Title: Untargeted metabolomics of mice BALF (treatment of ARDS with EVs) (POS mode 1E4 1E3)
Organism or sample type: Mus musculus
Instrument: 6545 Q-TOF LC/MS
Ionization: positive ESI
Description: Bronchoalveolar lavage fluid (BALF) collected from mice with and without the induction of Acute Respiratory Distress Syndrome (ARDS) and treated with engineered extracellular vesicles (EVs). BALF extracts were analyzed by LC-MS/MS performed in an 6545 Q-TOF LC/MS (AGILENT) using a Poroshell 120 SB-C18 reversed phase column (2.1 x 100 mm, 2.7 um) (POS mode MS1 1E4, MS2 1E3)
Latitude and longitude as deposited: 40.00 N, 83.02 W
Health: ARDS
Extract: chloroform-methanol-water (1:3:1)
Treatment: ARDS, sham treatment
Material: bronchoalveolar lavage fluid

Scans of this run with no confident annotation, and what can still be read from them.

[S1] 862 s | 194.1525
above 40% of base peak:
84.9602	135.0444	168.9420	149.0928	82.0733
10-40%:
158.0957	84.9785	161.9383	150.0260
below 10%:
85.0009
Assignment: The ion is C10H21NNaO+. This ion alone may not settle the call. Some main peaks are unassigned, so the spectrum may be mixed.

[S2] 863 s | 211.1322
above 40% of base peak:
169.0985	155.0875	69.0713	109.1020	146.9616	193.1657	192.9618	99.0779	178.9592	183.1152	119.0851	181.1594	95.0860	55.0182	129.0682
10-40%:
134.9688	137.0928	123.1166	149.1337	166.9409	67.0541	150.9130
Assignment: Tentative composition C12H19O3+. This spectrum alone may not be enough to confirm it. Some main peaks are unassigned, so the spectrum may be mixed.

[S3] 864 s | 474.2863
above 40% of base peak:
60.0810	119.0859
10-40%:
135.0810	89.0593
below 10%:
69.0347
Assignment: No confident match or formula.

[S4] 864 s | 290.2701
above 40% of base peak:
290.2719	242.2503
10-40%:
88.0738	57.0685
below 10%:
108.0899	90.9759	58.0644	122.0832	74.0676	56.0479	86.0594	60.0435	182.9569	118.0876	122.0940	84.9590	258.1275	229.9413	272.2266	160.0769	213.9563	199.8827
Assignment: Not annotated.

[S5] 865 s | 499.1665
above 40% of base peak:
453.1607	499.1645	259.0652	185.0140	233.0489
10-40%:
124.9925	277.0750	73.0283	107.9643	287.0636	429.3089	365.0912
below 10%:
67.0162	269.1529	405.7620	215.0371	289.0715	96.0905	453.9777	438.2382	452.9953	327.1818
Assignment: Neutral losses: CH2O2 to 453.1607.

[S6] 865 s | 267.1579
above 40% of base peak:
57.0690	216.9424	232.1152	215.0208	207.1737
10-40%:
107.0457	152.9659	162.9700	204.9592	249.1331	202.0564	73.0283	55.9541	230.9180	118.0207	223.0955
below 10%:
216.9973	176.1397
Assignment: Tentative composition C15H23O4+. This scan alone may not settle the call. Some main peaks are unassigned, so the spectrum may be mixed.

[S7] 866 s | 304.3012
above 40% of base peak:
304.3015 [C21H38N+ precursor]
10-40%:
91.0538 [C7H7+]	58.0652 [C3H8N+]	212.2398
below 10%:
69.0756	170.9448	83.0860 [C6H11+]	121.0663	286.2430	123.0280	200.9398
Assignment: The ion is C21H38N+. This scan alone may not settle the call.

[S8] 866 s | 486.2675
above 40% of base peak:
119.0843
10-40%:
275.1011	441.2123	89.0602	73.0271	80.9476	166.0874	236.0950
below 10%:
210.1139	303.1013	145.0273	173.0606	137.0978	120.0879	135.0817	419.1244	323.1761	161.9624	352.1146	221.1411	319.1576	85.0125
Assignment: Unknown.

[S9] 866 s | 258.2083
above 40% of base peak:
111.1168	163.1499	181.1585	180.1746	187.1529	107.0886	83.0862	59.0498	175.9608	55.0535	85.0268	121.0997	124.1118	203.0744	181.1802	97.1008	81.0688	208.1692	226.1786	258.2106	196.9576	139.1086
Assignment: The ion is C14H28NO3+. This scan alone may not settle the call.

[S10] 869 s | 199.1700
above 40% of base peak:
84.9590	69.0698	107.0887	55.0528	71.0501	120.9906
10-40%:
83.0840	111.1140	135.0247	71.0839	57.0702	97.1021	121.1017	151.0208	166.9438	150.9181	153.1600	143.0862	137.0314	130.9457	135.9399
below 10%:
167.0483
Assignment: C12H23O2+; most likely C12H22O2 as [M+H]+. No structure assigned. Some main peaks are unassigned, so the spectrum may be mixed.

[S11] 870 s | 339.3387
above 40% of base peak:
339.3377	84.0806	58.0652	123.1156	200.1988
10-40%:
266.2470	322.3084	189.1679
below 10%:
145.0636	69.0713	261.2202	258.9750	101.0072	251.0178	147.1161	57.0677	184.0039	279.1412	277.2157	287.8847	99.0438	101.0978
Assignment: C21H43N2O+; most likely C21H42N2O as [M+H]+. No structure assigned.

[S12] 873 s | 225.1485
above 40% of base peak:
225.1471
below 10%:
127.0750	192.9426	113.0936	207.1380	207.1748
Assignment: Tentative composition C13H21O3+.

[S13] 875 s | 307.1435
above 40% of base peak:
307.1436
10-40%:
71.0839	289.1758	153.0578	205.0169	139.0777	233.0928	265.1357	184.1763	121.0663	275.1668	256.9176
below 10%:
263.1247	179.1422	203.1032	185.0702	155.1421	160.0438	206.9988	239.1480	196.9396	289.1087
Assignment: The ion is C17H20N2NaO2+. This ion alone may not settle the call.

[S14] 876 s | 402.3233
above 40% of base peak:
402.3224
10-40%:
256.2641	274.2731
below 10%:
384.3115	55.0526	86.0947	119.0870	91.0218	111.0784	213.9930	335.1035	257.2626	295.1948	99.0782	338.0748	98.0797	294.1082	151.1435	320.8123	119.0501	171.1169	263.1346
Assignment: Neutral losses: H2O to 384.3115, C6H10O4 to 256.2641. Candidate ion formulas, none certain: C22H44NO5+ 0.80. The first would be C22H43NO5 as [M+H]+. Under C22H44NO5+: main product ions: 384.3115 C22H42NO4+, 274.2731 C16H36NO2+, 256.2641 C16H34NO+, 171.1169 C13H15+, 119.0501 C8H7O+.

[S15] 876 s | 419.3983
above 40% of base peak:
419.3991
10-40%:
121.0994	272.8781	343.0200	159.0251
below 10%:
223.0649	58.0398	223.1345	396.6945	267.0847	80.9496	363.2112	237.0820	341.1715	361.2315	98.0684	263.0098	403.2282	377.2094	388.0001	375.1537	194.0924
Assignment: Tentative composition C25H52N2NaO+. This ion alone may not settle the call.

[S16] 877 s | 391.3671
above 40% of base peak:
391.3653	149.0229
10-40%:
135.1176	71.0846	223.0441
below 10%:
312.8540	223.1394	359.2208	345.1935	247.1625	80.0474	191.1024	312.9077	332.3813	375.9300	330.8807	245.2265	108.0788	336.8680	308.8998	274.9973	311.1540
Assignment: No confident match or formula.

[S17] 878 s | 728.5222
above 40% of base peak:
728.5225 [C38H76NNaO8P+ precursor]	146.9821 [C2H5NaO4P+]	669.4454 [C35H67NaO8P+ loss of C3H9N]	545.4535	89.0598
10-40%:
166.0901	133.0839	523.4703	221.1383	647.2475	364.6556	715.8909	177.0873	723.3829	232.1258	246.1067	150.0616	163.0196	713.7397	651.3646	659.8149	713.7926
Assignment: Probably PC 30:0, C38H76NO8P, as [M+Na]+.

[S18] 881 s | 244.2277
above 40% of base peak:
135.1173	95.0857 [C7H11+]	69.0698 [C5H9+]	153.1268	109.1022 [C8H13+]	97.0653 [C6H9O+]	107.0860 [C8H11+]
10-40%:
83.0866 [C6H11+]	59.0491 [C3H7O+]	57.0702 [C4H9+]	93.0708 [C7H9+]	121.1011 [C9H13+]	125.0983	73.0637	97.1015 [C7H13+]	85.1005 [C6H13+]	111.0778	55.0544 [C4H7+]	71.0846 [C5H11+]	167.1397
below 10%:
123.0803 [C8H11O+]	209.1897 [C14H25O+ loss of H2O + NH3]
Assignment: C14H30NO2+; most likely C14H26O2 as [M+NH4]+. No structure assigned.

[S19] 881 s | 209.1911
above 40% of base peak:
209.1901 [C14H25O+ precursor]	95.0853 [C7H11+]	109.1003 [C8H13+]
10-40%:
57.0712	153.1285 [C10H17O+ loss of C4H8]	167.1411	121.1005 [C9H13+ loss of C5H12O]	135.1184	93.0703 [C7H9+]	125.0962 [C8H13O+ loss of C6H12]	107.0877	111.1172 [C8H15+ loss of C6H10O]	57.0329 [C3H5O+]	111.0793	139.1123 [C9H15O+ loss of C5H10]	81.0690 [C6H9+]	141.1264 [C9H17O+ loss of C5H8]	83.0852 [C6H11+]
below 10%:
69.0706 [C5H9+]	97.0656 [C6H9O+]	151.1490 [C11H19+ loss of C3H6O]	149.1311
Assignment: The ion is C14H25O+.
Chance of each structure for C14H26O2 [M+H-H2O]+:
- 2,4,7,9-Tetramethyl-5-decyne-4,7-diol, CC(C)CC(C)(O)C#CC(C)(O)CC(C)C (30%)
- none of these (70%)

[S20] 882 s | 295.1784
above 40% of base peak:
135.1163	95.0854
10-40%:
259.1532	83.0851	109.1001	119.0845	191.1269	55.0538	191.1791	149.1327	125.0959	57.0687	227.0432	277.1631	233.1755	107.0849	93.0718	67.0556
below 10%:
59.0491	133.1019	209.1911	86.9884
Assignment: Not annotated.

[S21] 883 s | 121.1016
above 40% of base peak:
88.9532	105.0701 [C8H9+ loss of CH4]	93.0707 [C7H9+ loss of C2H4]	79.0559
10-40%:
106.0758	77.0387 [C6H5+ loss of C3H8]	121.1011 [C9H13+ precursor]	75.0034	59.0294
below 10%:
103.0520	88.9874
Assignment: The ion is C9H13+.

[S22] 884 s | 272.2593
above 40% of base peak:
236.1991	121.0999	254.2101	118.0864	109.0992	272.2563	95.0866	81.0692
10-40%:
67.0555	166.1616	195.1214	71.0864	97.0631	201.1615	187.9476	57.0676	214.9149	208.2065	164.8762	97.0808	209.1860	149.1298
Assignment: Tentative composition C16H34NO2+. Some main peaks are unassigned, so the spectrum may be mixed.
